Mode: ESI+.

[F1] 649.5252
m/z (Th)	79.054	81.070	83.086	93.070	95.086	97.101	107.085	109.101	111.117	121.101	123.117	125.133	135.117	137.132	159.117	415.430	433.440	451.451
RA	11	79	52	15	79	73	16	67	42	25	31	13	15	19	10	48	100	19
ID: Composition C36H73O9+; not identified further. (p = 0.99). Eluted at 11.4 min.
Fragment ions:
  451.451 C30H59O2+
  159.117 C12H15+
  137.132 C10H17+
  135.117 C10H15+
  125.133 C9H17+
  123.117 C9H15+
  111.117 C8H15+
  109.101 C8H13+
  107.085 C8H11+
  97.101 C7H13+
  95.086 C7H11+
  93.070 C7H9+
  83.086 C6H11+
  81.070 C6H9+
  79.054 C6H7+

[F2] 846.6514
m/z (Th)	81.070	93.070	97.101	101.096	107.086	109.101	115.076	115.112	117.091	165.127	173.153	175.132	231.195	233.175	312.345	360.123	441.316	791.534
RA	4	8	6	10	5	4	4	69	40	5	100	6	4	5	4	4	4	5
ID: C43H92NO14+; most likely C43H88O14 as [M+NH4]+. No structure assigned. (p = 0.83). Eluted at 11.5 min.
Fragment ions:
  233.175 C12H25O4+
  231.195 C13H27O3+
  175.132 C9H19O3+
  173.153 C10H21O2+
  165.127 C11H17O+
  117.091 C6H13O2+
  115.112 C7H15O+
  115.076 C6H11O2+
  107.086 C8H11+
  101.096 C6H13O+
  97.101 C7H13+
  93.070 C7H9+
Structure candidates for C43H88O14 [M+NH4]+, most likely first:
  CCCCOCC(C)OCC(C)OCC(C)OCC(C)OCC(C)OCC(C)OCC(C)OCC(C)OCC(C)OCC(C)OCC(C)OCC(C)OCC(C)O (in silico) 0.17
  CCCCOC(C)COC(C)COC(C)COC(C)COC(C)COC(C)COC(C)COC(C)COC(C)COC(C)COC(C)COC(C)COC(C)CO 0.09
  other 0.74

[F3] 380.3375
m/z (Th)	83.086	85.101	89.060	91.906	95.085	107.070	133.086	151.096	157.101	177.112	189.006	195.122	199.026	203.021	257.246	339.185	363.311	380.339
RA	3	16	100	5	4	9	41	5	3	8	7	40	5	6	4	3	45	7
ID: [M+NH4]+ of C20H42O5; probably 3,6,9,12-Tetraoxatetracosan-1-ol, CCCCCCCCCCCCOCCOCCOCCOCCO or a near isomer. (p = 0.81). Eluted at 11.5 min.
Fragment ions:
  380.339 C20H46NO5+ precursor
  363.311 C20H43O5+
  195.122 C8H19O5+
  151.096 C6H15O4+
  107.070 C4H11O3+
  95.085 C7H11+
  85.101 C6H13+
Structure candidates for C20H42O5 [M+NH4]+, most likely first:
  3,6,9,12-Tetraoxatetracosan-1-ol, CCCCCCCCCCCCOCCOCCOCCOCCO 0.81
  2-[2-[2-[2-(3-methylundecoxy)ethoxy]ethoxy]ethoxy]ethanol, CCCCCCCCC(C)CCOCCOCCOCCOCCO 0.06
  other 0.13

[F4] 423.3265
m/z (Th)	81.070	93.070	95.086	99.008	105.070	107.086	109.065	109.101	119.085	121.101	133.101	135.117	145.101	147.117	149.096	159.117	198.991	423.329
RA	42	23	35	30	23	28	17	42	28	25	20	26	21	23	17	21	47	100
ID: Small ions: 159.117 C12H15+, 149.096 C10H13O+, 147.117 C11H15+, 145.101 C11H13+, 135.117 C10H15+, 133.101 C10H13+, 119.085 C9H11+, 109.101 C8H13+, 109.065 C7H9O+, 107.086 C8H11+, 105.070 C8H9+, 99.008 C4H3O3+, 95.086 C7H11+, 93.070 C7H9+, 81.070 C6H9+. No formula scored well. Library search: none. Eluted at 11.5 min.

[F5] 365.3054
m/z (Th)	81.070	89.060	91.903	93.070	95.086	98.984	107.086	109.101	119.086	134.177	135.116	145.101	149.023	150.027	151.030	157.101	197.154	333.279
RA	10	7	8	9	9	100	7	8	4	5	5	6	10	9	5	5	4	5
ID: Tentative composition C23H41O3+. Some main peaks are unassigned, so the spectrum may be mixed. Eluted at 11.5 min.

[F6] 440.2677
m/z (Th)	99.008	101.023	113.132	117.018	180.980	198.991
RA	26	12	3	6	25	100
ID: Tentatively Docusate, CCCCC(CC)COC(=O)CC(C(=O)OCC(CC)CCCC)S(=O)(=O)O (C20H38O7S, [M+NH4]+). Class: Fatty Acyls. (p = 0.65). Eluted at 11.5 min.
Fragment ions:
  198.991 C4H7O7S+
  180.980 C4H5O6S+
  117.018 C4H5O4+
  101.023 C4H5O3+
  99.008 C4H3O3+
Structure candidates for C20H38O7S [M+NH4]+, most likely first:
  Docusate, CCCCC(CC)COC(=O)CC(C(=O)OCC(CC)CCCC)S(=O)(=O)O 0.65
  1,4-di(octan-3-yloxy)-1,4-dioxobutane-2-sulfonic acid, CCCCCC(CC)OC(=O)CC(C(=O)OC(CC)CCCCC)S(=O)(=O)O 0.04
  1,4-dioctoxy-1,4-dioxobutane-2-sulfonic acid, CCCCCCCCOC(=O)CC(C(=O)OCCCCCCCC)S(=O)(=O)O 0.03
  other 0.28

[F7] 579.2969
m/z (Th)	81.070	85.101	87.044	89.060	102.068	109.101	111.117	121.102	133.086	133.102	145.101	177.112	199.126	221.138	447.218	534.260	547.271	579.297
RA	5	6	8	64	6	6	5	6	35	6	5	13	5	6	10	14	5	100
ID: Small ions: 145.101 C11H13+, 133.102 C10H13+, 133.086 C6H13O3+, 111.117 C8H15+, 109.101 C8H13+, 89.060 C4H9O2+, 87.044 C4H7O2+, 85.101 C6H13+, 81.070 C6H9+. Possible markers: 133.086 (polyethylene glycol unit), 89.060 (polyethylene glycol unit). Ranked ion formulas (unconfirmed): C34H43O8+ (84% of fragment height). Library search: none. Eluted at 11.7 min.

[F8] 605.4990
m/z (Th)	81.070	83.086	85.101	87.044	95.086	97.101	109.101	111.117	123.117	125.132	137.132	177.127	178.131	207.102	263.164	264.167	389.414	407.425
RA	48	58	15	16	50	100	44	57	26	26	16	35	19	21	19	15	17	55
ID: Tentatively CC(O)CCCCCCCCCCCCCCCCCCCCCCCC(O)CCOC1OC(CO)C(O)C(O)C1O or a related isomer (C34H68O8, [M+H]+). Class: Fatty Acyls. (p = 0.62). Eluted at 11.7 min.
Fragment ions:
  407.425 C28H55O+
  263.164 C16H23O3+
  207.102 C12H15O3+
  177.127 C12H17O+
  137.132 C10H17+
  125.132 C9H17+
  123.117 C9H15+
  111.117 C8H15+
  109.101 C8H13+
  97.101 C7H13+
  95.086 C7H11+
  87.044 C4H7O2+
  85.101 C6H13+
  83.086 C6H11+
  81.070 C6H9+
Structure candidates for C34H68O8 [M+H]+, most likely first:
  CC(O)CCCCCCCCCCCCCCCCCCCCCCCC(O)CCOC1OC(CO)C(O)C(O)C1O 0.62
  CC(CCCCCCCCCCCCCCCCCCCCCCCC(O)CCO)OC1OC(CO)C(O)C(O)C1O (in silico) 0.03
  other 0.35

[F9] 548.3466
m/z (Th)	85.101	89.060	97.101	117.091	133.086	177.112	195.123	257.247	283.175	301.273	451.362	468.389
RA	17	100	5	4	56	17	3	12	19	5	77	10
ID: Tentatively CCCCCCCCCCCCOCCOCCOCCOCCOCCOCCOS(=O)(=O)O or a related isomer (C24H50O10S, [M+NH4]+). (p = 0.70). Eluted at 11.7 min.
Fragment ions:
  451.362 C24H51O7+
  301.273 C18H37O3+
  283.175 C12H27O7+
  257.247 C16H33O2+
  177.112 C8H17O4+
  133.086 C6H13O3+
  97.101 C7H13+
  89.060 C4H9O2+
  85.101 C6H13+
Structure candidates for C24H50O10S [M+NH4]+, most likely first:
  CCCCCCCCCCCCOCCOCCOCCOCCOCCOCCOS(=O)(=O)O 0.70
  other 0.30

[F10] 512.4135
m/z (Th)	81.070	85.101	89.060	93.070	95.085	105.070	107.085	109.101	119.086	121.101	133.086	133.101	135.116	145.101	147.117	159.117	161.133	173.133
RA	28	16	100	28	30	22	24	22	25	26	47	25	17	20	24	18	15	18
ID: Small ions: 173.133 C13H17+, 161.133 C12H17+, 159.117 C12H15+, 147.117 C11H15+, 145.101 C11H13+, 135.116 C10H15+, 133.101 C10H13+, 133.086 C6H13O3+, 119.086 C9H11+, 109.101 C8H13+, 107.085 C8H11+, 105.070 C8H9+, 95.085 C7H11+, 93.070 C7H9+, 89.060 C4H9O2+, 85.101 C6H13+, 81.070 C6H9+. Possible markers: 133.086 (polyethylene glycol unit), 89.060 (polyethylene glycol unit). No formula scored well. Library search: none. Eluted at 11.8 min.

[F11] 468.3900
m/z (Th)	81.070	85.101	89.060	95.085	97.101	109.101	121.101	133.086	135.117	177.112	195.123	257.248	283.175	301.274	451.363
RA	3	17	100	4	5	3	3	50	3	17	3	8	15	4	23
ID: C24H54NO7+; most likely C24H50O7 as [M+NH4]+. No structure assigned. (p = 0.80). Eluted at 11.8 min.
Fragment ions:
  451.363 C24H51O7+
  283.175 C12H27O7+
  257.248 C16H33O2+
  97.101 C7H13+
  95.085 C7H11+
  85.101 C6H13+
Structure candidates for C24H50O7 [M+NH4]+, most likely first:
  Hexaethylene glycol monododecyl ether, CCCCCCCCCCCCOCCOCCOCCOCCOCCOCCO 0.20
  CCCCCCCCCCC(C)OCCOCCOCCOCCOCCOCCO (in silico) 0.05
  other 0.75

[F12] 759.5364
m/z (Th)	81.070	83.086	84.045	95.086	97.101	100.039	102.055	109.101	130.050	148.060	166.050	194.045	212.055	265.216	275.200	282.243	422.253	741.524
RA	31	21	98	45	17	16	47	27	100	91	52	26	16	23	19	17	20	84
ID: Tentative composition C40H75N2O11+. (p = 0.87). Eluted at 11.8 min.
Fragment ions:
  741.524 C40H73N2O10+
  282.243 C17H32NO2+
  275.200 C18H27O2+
  265.216 C17H29O2+
  212.055 C9H10NO5+
  194.045 C9H8NO4+
  166.050 C8H8NO3+
  148.060 C5H10NO4+
  130.050 C5H8NO3+
  109.101 C8H13+
  102.055 C4H8NO2+
  100.039 C4H6NO2+
  97.101 C7H13+
  95.086 C7H11+
  84.045 C4H6NO+
  83.086 C6H11+
  81.070 C6H9+

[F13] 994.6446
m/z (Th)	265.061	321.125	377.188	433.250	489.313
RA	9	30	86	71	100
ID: Tentatively bis(2,4-ditert-butylphenyl) methyl phosphate, COP(=O)(Oc1ccc(C(C)(C)C)cc1C(C)(C)C)Oc1ccc(C(C)(C)C)cc1C(C)(C)C (C29H45O4P, [2M+NH4]+). This ion alone may not settle the call. (p = 0.59). Eluted at 12.0 min.
Fragment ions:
  489.313 C29H46O4P+
  433.250 C25H38O4P+
  377.188 C21H30O4P+
  321.125 C17H22O4P+
  265.061 C13H14O4P+

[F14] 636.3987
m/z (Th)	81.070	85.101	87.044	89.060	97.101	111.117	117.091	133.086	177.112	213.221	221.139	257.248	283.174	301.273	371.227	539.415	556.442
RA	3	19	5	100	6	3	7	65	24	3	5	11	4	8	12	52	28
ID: [M+NH4]+ of C28H58O12S; probably CCCCCCCCCCCCOCCOCCOCCOCCOCCOCCOCCOCCOS(=O)(=O)O or a near isomer. (p = 0.72). Eluted at 12.0 min.
Fragment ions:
  539.415 C28H59O9+
  371.227 C16H35O9+
  301.273 C18H37O3+
  257.248 C16H33O2+
  221.139 C10H21O5+
  177.112 C8H17O4+
  133.086 C6H13O3+
  117.091 C6H13O2+
  97.101 C7H13+
  89.060 C4H9O2+
  87.044 C4H7O2+
  85.101 C6H13+
Structure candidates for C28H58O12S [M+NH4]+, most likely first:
  CCCCCCCCCCCCOCCOCCOCCOCCOCCOCCOCCOCCOS(=O)(=O)O 0.72
  other 0.28

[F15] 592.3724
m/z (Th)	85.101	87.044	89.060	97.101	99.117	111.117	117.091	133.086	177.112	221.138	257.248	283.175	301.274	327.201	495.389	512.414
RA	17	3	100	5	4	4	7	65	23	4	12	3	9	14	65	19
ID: Tentatively CCCCCCCCCCCCOCCOCCOCCOCCOCCOCCOCCOS(=O)(=O)O or a related isomer (C26H54O11S, [M+NH4]+). (p = 0.57). Eluted at 12.0 min.
Fragment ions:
  495.389 C26H55O8+
  327.201 C14H31O8+
  301.274 C18H37O3+
  257.248 C16H33O2+
  177.112 C8H17O4+
  133.086 C6H13O3+
  117.091 C6H13O2+
  111.117 C8H15+
  97.101 C7H13+
  89.060 C4H9O2+
  85.101 C6H13+
Structure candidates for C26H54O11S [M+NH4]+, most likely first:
  CCCCCCCCCCCCOCCOCCOCCOCCOCCOCCOCCOS(=O)(=O)O 0.57
  other 0.43

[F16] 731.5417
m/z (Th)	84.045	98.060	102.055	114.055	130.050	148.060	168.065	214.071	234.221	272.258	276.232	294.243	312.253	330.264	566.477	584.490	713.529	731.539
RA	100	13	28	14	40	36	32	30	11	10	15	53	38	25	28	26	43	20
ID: Ranked ion formulas (unconfirmed): C39H75N2O10+ (100% of fragment height). Top candidate: [M+H]+ of C39H74N2O10. Under C39H75N2O10+: fragment formulas: 713.529 C39H73N2O9+, 584.490 C34H66NO6+, 566.477 C34H64NO5+, 330.264 C18H36NO4+, 312.253 C18H34NO3+, 294.243 C18H32NO2+, 276.232 C18H30NO+, 272.258 C16H34NO2+, 234.221 C16H28N+, 214.071 C9H12NO5+, 168.065 C8H10NO3+, 148.060 C5H10NO4+, 130.050 C5H8NO3+, 114.055 C5H8NO2+, 102.055 C4H8NO2+, 98.060 C5H8NO+, 84.045 C4H6NO+. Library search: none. Eluted at 12.0 min.

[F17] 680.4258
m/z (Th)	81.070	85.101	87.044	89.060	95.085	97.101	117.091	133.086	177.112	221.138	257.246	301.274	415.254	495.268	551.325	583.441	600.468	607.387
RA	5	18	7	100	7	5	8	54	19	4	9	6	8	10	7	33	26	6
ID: Tentatively CCCCCCCCCCCCOCCOCCOCCOCCOCCOCCOCCOCCOCCOS(=O)(=O)O or a related isomer (C30H62O13S, [M+NH4]+). (p = 0.57). Eluted at 12.0 min.
Fragment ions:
  583.441 C30H63O10+
  551.325 C27H51O9S+
  415.254 C18H39O10+
  301.274 C18H37O3+
  221.138 C10H21O5+
  177.112 C8H17O4+
  133.086 C6H13O3+
  117.091 C6H13O2+
  97.101 C7H13+
  95.085 C7H11+
  89.060 C4H9O2+
  87.044 C4H7O2+
  85.101 C6H13+
  81.070 C6H9+
Structure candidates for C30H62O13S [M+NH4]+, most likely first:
  CCCCCCCCCCCCOCCOCCOCCOCCOCCOCCOCCOCCOCCOS(=O)(=O)O 0.57
  other 0.43

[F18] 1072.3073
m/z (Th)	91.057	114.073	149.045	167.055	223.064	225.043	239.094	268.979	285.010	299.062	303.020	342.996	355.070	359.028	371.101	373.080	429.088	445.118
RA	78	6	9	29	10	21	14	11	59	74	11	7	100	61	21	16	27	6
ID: Likely siloxane background ion. (p = 0.95). Eluted at 12.1 min.

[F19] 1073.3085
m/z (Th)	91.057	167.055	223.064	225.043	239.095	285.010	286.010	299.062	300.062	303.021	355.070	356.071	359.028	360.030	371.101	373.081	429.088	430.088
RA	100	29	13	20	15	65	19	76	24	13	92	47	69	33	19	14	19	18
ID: Likely siloxane background ion. (p = 0.95). Eluted at 12.1 min.

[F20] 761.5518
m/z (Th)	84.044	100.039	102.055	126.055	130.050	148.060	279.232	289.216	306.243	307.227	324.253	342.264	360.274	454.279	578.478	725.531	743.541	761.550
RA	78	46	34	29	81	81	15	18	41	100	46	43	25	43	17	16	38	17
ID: Neutral losses: H2O to 743.541, 2 H2O to 725.531. Small ions: 148.060 C5H10NO4+, 130.050 C5H8NO3+, 126.055 C6H8NO2+, 102.055 C4H8NO2+, 100.039 C4H6NO2+, 84.044 C4H6NO+. Possible markers: 84.044 (glutamate or glutamine fragment). No formula scored well. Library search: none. Eluted at 12.2 min.

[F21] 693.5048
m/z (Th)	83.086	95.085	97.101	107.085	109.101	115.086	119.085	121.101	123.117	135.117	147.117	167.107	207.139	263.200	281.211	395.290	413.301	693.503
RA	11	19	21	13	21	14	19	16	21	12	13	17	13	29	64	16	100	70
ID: Tentative composition C39H69N2O8+. This scan alone may not settle the call. (p = 0.75). Eluted at 12.2 min.
Fragment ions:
  693.503 C39H69N2O8+ precursor
  413.301 C22H41N2O5+
  395.290 C22H39N2O4+
  281.211 C17H29O3+
  263.200 C17H27O2+
  207.139 C13H19O2+
  167.107 C10H15O2+
  147.117 C11H15+
  135.117 C10H15+
  123.117 C9H15+
  119.085 C9H11+
  115.086 C5H11N2O+
  109.101 C8H13+
  107.085 C8H11+
  97.101 C7H13+
  95.085 C7H11+
  83.086 C6H11+

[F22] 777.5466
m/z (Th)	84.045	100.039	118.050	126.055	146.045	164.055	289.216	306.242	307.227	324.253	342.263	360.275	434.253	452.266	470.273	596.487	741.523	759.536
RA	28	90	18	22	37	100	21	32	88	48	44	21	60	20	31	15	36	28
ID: C40H77N2O12+; most likely C40H76N2O12 as [M+H]+. No structure assigned. (p = 0.79). Eluted at 12.2 min.
Fragment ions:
  759.536 C40H75N2O11+
  596.487 C35H66NO6+
  360.275 C19H38NO5+
  342.263 C19H36NO4+
  324.253 C19H34NO3+
  307.227 C19H31O3+
  306.242 C19H32NO2+
  289.216 C19H29O2+
  164.055 C5H10NO5+
  146.045 C5H8NO4+
  126.055 C6H8NO2+
  118.050 C4H8NO3+
  100.039 C4H6NO2+
  84.045 C4H6NO+

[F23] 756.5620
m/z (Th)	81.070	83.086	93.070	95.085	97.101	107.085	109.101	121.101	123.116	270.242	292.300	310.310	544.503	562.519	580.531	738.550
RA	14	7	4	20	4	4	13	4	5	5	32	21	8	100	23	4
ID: Tentatively CCCCC=CCCCCCCCCC(O)C(=O)NC(COC1OC(C(=O)O)C(O)C(O)C1O)C(O)CCCCCCCCCC=CCCCCCC or a related isomer (C42H77NO10, [M+H]+). (p = 0.52). Eluted at 12.3 min.
Fragment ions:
  738.550 C42H76NO9+
  580.531 C36H70NO4+
  562.519 C36H68NO3+
  310.310 C20H40NO+
  292.300 C20H38N+
  270.242 C16H32NO2+
  123.116 C9H15+
  109.101 C8H13+
  107.085 C8H11+
  97.101 C7H13+
  95.085 C7H11+
  93.070 C7H9+
  83.086 C6H11+
  81.070 C6H9+
Structure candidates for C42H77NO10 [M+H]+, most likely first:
  CCCCC=CCCCCCCCCC(O)C(=O)NC(COC1OC(C(=O)O)C(O)C(O)C1O)C(O)CCCCCCCCCC=CCCCCCC 0.20
  other 0.80

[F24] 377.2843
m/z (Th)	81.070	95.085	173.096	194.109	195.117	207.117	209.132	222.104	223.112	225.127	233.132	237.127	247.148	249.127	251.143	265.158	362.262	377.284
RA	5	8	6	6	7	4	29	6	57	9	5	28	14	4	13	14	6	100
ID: Composition C27H37O+; not identified further. This scan alone may not settle the call. (p = 0.91). Eluted at 12.3 min.
Fragment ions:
  377.284 C27H37O+ precursor
  265.158 C19H21O+
  251.143 C18H19O+
  249.127 C18H17O+
  247.148 C19H19+
  237.127 C17H17O+
  233.132 C18H17+
  225.127 C16H17O+
  223.112 C16H15O+
  222.104 C16H14O+•
  209.132 C16H17+
  207.117 C16H15+
  195.117 C15H15+
  173.096 C12H13O+
  95.085 C7H11+
  81.070 C6H9+

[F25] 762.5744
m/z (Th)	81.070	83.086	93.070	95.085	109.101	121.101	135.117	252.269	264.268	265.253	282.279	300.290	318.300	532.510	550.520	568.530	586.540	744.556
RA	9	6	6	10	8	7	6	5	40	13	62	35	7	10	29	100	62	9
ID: Tentative composition C41H80NO11+. (p = 0.54). Eluted at 12.4 min.
Fragment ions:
  586.540 C35H72NO5+
  568.530 C35H70NO4+
  550.520 C35H68NO3+
  532.510 C35H66NO2+
  318.300 C18H40NO3+
  300.290 C18H38NO2+
  282.279 C18H36NO+
  265.253 C18H33O+
  264.268 C18H34N+
  252.269 C17H34N+
  135.117 C10H15+
  109.101 C8H13+
  95.085 C7H11+
  93.070 C7H9+
  83.086 C6H11+
  81.070 C6H9+

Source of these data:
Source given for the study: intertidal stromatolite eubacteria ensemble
Mass spectrometer: Q Exactive
Sample: site: S10; method: C18 reverse phase, positive ESI, Q Exactive; material: pool water (dissolved organic matter); setting: stromatolite barrage pool
Study: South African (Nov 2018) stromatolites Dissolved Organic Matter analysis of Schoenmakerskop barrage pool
